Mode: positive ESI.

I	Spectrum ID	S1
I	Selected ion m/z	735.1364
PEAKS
271.0396; 12
272.0487; 6
303.0489; 7
325.0333; 13
487.0844; 10
488.0856; 4
529.0960; 25
530.0991; 8
573.0889; 48
574.0901; 14
649.1361; 5 = C27H30NaO17+
691.1412; 4
735.1403; 100 = C30H32NaO20+ precursor
Call: Ion formula C30H32NaO20+; adduct and structure open. Likely class: Flavonoids. This ion alone may not settle the call. RT = 196 s

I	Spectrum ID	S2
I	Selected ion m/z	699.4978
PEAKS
109.0971; 6
121.1013; 7 = C9H13+
135.1138; 9
149.1334; 5
155.0055; 5
183.0390; 16
239.2340; 8
261.2222; 11 = C18H29O+
262.2267; 5
313.2734; 14 = C19H37O3+
335.2595; 12 = C21H35O3+
573.4877; 100 = C37H65O4+
574.4888; 42
575.4908; 10
Call: Tentatively CCC=CCC=CCC=CCCCCCCCC(=O)OC(COC(=O)CCCCCCCCCCCCCCC)COP(=O)(O)OCC or a related isomer (C39H71O8P, [M+H]+). Likely class: Glycerophospholipids. RT = 516 s.
Structure candidates for C39H71O8P [M+H]+, most likely first: CCC=CCC=CCC=CCCCCCCCC(=O)OC(COC(=O)CCCCCCCCCCCCCCC)COP(=O)(O)OCC, p=68%; CCC=CCC=CCC=CCCCCCCCC(=O)OCC(COP(=O)(O)OCC)OC(=O)CCCCCCCCCCCCCCC (in silico), p=4%; other, p=28%

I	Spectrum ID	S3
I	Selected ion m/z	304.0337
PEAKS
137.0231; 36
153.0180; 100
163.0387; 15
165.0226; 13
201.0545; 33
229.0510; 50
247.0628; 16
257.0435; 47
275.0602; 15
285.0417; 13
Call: No confident formula. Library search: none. RT = 236 s

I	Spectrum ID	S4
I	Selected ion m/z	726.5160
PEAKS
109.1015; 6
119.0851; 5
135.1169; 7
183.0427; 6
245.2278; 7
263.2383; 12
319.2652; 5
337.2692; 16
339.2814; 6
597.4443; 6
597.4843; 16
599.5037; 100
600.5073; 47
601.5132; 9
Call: Likely formula C41H73O8P ([M+H]+, ion C41H74O8P+). The selected precursor is its M+1 isotope peak. RT = 534 s

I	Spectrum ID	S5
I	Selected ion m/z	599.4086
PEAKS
137.0955; 9 = C9H13O+
147.0797; 12 = C10H11O+
165.0902; 61 = C10H13O2+
203.1447; 22
207.1376; 10 = C13H19O2+
221.1516; 100 = C14H21O2+
222.1556; 15
247.1666; 22
287.2015; 16 = C19H27O2+
313.2193; 12
391.2644; 18 = C27H35O2+
419.2961; 12 = C29H39O2+
507.3457; 9 = C33H47O4+
599.4102; 64 = C40H55O4+ precursor
Call: Tentative composition C40H55O4+. Likely class: Prenol lipids. RT = 443 s

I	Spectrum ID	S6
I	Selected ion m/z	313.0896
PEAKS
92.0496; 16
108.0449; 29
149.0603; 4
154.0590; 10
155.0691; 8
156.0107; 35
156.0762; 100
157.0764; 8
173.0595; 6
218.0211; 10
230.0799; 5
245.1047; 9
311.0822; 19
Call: Small ions: 108.0449 C6H6NO+, 92.0496 C6H6N+. No confident formula. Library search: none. RT = 261 s

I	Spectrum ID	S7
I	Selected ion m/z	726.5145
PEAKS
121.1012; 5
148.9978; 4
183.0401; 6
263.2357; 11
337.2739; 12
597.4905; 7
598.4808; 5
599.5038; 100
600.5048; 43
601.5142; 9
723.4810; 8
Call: Tentatively CCC=CCC=CCC=CCCCCCC(=O)OC(COC(=O)CCCCCCCCCC=CCCCCCCCC)COP(=O)(O)OCC or a related isomer (C41H73O8P, [M+H]+). The selected precursor is its M+1 isotope peak. RT = 569 s

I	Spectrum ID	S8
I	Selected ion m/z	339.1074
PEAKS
119.0484; 20 = C8H7O+
147.0442; 100 = C9H7O2+
148.0459; 16
163.0360; 4
Call: Tentatively O=C(C=Cc1ccc(O)cc1)OC1CC(O)(C(=O)O)CC(O)C1O (C16H18O8, [M+H]+). RT = 193 s.
Structure candidates for C16H18O8 [M+H]+, most likely first: O=C(C=Cc1ccc(O)cc1)OC1CC(O)(C(=O)O)CC(O)C1O, p=51%; 4-P-Coumaroylquinic acid, O=C(C=Cc1ccc(O)cc1)OC1C(O)CC(O)(C(=O)O)CC1O, p=12%; other, p=37%

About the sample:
Source given for the study: food metagenome
Instrument: maXis
Preparation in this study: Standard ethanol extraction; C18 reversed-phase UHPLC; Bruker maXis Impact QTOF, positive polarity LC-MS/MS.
Sample metadata: material: LEAF lettuce; extract: ethanol; method: C18 RP-UHPLC, positive mode, maXis Impact
Data set: GFOP - Food - Plate20 fruit/veg
Keywords: Global FoodOmics, GFOP, food, fruit, vegetable, metabolome
Repository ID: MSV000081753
